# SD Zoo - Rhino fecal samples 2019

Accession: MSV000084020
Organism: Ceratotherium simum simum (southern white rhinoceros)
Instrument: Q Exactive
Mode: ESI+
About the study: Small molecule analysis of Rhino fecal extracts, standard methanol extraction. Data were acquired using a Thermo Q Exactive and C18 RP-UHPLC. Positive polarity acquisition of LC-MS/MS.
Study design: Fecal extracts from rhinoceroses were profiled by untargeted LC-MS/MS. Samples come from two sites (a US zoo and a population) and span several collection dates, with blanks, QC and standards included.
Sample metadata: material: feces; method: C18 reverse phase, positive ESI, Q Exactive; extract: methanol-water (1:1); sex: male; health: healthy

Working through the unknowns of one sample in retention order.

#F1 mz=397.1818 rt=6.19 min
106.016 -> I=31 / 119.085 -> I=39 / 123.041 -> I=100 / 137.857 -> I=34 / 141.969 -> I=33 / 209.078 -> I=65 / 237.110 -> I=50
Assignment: Ion formula probably C18H30NaO8+. A better scan would help confirm this.
Candidates for C18H30O8 [M+Na]+, with the chance of each: 0.31 tetraethyl hexane-1,1,6,6-tetracarboxylate, CCOC(=O)C(CCCCC(C(=O)OCC)C(=O)OCC)C(=O)OCC; 0.69 other
Fragment ions: 119.085 = C9H11+; 123.041 = C5H8NaO2+; 209.078 = C9H14NaO4+; 237.110 = C11H18NaO4+

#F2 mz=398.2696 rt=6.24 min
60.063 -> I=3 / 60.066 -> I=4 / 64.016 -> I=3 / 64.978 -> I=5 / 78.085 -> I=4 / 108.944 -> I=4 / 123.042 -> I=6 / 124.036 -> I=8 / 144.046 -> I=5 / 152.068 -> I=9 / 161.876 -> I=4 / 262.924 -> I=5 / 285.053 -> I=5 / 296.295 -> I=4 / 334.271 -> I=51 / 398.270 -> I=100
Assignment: C20H41NNaO3S+; most likely C20H41NO3S as [M+Na]+. No structure assigned. Another ion of the same compound would help confirm this.
Fragment ions: 64.016 = C2H3NNa+; 123.042 = C5H8NaO2+; 124.036 = C4H7NNaO2+; 144.046 = C4H11NNaOS+; 152.068 = C6H11NNaO2+; 296.295 = C19H38NO+; 334.271 = C19H37NNaO2+ loss of CH4OS; 398.270 = C20H41NNaO3S+ (precursor)

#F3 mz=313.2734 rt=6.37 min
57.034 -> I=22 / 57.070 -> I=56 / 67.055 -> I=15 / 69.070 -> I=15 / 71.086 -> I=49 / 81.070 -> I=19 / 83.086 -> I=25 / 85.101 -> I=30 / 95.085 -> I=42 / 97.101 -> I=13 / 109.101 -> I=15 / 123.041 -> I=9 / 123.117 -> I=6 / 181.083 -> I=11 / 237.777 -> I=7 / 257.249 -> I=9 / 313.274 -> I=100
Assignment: A weak lead: MG 16:0, C19H38O4, [M+H-H2O]+.
Fragment ions: 57.034 = C3H5O+; 57.070 = C4H9+; 67.055 = C5H7+; 69.070 = C5H9+; 71.086 = C5H11+; 81.070 = C6H9+; 83.086 = C6H11+; 85.101 = C6H13+; 95.085 = C7H11+; 97.101 = C7H13+; 109.101 = C8H13+; 123.117 = C9H15+; 313.274 = C19H37O3+ (precursor)

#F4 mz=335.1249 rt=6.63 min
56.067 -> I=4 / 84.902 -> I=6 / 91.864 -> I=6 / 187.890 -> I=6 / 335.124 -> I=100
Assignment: Ion formula probably C19H20NaO4+. A better scan would help confirm this.

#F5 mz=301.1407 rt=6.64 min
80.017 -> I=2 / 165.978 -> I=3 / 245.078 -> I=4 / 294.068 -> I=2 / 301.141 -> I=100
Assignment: Ion formula probably C16H22NaO4+.

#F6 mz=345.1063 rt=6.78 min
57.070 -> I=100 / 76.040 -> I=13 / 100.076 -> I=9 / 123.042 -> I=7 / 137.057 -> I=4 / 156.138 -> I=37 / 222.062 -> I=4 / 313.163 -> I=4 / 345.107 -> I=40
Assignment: Low-mass fragments fit 100.076 C5H10NO+, 76.040 C2H6NO2+. No formula scored well. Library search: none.

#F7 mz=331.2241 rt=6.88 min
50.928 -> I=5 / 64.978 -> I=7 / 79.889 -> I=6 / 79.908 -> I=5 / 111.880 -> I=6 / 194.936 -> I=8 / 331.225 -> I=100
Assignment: Ion formula probably C19H32NaO3+. Another ion of the same compound would help confirm this.

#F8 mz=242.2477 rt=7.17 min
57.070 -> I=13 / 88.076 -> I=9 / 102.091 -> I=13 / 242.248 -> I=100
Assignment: C15H32NO+; most likely C15H31NO as [M+H]+. No structure assigned.
Candidates for C15H31NO [M+H]+, with the chance of each: 0.35 N-tridecylacetamide, CCCCCCCCCCCCCNC(C)=O; 0.08 octapinol, CCCC(CCC)CC1CCN(CCO)CC1; 0.57 other
Fragment ions: 57.070 = C4H9+; 88.076 = C4H10NO+; 102.091 = C5H12NO+; 242.248 = C15H32NO+ (precursor)

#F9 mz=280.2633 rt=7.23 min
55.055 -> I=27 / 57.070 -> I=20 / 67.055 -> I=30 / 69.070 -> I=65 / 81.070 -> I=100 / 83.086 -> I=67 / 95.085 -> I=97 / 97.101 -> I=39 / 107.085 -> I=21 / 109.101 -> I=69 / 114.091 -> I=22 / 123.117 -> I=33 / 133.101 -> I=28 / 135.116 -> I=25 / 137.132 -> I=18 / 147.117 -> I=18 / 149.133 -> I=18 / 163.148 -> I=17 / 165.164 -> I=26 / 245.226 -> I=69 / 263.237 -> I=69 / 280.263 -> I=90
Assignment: A weak lead: FA 18:2 amide, C18H33NO, [M+H]+.
Fragment ions: 55.055 = C4H7+; 57.070 = C4H9+; 67.055 = C5H7+; 69.070 = C5H9+; 81.070 = C6H9+; 83.086 = C6H11+; 95.085 = C7H11+; 97.101 = C7H13+; 107.085 = C8H11+; 109.101 = C8H13+; 114.091 = C6H12NO+; 123.117 = C9H15+; 133.101 = C10H13+; 135.116 = C10H15+; 137.132 = C10H17+; 147.117 = C11H15+; 149.133 = C11H17+; 163.148 = C12H19+; 165.164 = C12H21+; 245.226 = C18H29+ loss of H2O + NH3; 263.237 = C18H31O+ loss of NH3; 280.263 = C18H34NO+ (precursor)

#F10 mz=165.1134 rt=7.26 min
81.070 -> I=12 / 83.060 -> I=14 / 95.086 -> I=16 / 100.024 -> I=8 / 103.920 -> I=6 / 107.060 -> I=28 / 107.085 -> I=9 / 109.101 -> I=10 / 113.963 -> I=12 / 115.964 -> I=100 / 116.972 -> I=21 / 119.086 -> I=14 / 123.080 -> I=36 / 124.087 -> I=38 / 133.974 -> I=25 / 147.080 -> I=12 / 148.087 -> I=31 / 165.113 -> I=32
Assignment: Ion formula probably C8H13N4+.

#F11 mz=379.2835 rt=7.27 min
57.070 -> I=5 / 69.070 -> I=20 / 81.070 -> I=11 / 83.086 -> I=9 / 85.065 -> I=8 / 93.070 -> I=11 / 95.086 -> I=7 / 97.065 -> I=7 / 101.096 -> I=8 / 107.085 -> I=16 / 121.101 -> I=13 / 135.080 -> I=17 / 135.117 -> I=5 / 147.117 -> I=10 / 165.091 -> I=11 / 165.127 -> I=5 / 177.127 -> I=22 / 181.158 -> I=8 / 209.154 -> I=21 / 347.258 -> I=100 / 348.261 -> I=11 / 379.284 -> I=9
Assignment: C23H39O4+; most likely C23H38O4 as [M+H]+. No structure assigned.
Fragment ions: 57.070 = C4H9+; 69.070 = C5H9+; 81.070 = C6H9+; 83.086 = C6H11+; 85.065 = C5H9O+; 93.070 = C7H9+; 95.086 = C7H11+; 97.065 = C6H9O+; 101.096 = C6H13O+; 107.085 = C8H11+; 121.101 = C9H13+; 135.080 = C9H11O+; 135.117 = C10H15+; 147.117 = C11H15+; 165.091 = C10H13O2+; 165.127 = C11H17O+; 177.127 = C12H17O+; 181.158 = C12H21O+; 209.154 = C13H21O2+; 347.258 = C22H35O3+ loss of CH4O; 379.284 = C23H39O4+ (precursor)

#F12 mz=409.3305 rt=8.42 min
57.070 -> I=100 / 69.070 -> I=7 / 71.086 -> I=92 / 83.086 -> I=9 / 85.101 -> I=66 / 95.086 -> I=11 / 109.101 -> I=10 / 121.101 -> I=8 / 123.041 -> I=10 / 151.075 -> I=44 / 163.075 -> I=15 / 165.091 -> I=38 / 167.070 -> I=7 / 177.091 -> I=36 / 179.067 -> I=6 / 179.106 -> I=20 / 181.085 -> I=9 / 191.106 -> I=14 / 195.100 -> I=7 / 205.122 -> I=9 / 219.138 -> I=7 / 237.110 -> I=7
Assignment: Low-mass fragments fit 165.091 C10H13O2+, 151.075 C9H11O2+, 121.101 C9H13+, 109.101 C8H13+, 95.086 C7H11+, 85.101 C6H13+, 83.086 C6H11+, 71.086 C5H11+, 69.070 C5H9+. No formula scored well. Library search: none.

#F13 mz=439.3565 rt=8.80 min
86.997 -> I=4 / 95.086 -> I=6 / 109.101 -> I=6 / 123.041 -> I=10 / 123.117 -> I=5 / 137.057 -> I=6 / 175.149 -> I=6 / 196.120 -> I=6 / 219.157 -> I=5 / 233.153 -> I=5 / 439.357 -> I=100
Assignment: Ion formula probably C30H47O2+. A better scan would help confirm this.
